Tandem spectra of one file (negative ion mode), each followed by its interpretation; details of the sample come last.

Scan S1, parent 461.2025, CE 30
- main peaks (25-100%): 59.0139 [C2H3O2-] 87.0089 [C3H3O3-] 106.1888
- other peaks (0-25%): 71.1214 84.2820
Annotation: Ion formula probably C21H33O11-. The spectrum may be mixed. RT 1695 s.

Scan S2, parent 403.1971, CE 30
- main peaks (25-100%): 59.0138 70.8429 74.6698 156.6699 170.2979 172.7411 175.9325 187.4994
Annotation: Ion formula probably C19H31O9-. A better scan would help confirm this. Some main peaks are unassigned, so the spectrum may be mixed. The spectrum may be mixed. RT 1695 s.

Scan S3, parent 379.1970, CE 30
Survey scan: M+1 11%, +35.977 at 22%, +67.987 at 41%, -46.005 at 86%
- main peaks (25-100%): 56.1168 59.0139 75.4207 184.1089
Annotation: Ion formula C17H31O9-; adduct and structure open. Another ion of the same compound would help confirm this. RT 1695 s.

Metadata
Mass spectrometer: Thermo Orbitrap ID-X Tribrid
Study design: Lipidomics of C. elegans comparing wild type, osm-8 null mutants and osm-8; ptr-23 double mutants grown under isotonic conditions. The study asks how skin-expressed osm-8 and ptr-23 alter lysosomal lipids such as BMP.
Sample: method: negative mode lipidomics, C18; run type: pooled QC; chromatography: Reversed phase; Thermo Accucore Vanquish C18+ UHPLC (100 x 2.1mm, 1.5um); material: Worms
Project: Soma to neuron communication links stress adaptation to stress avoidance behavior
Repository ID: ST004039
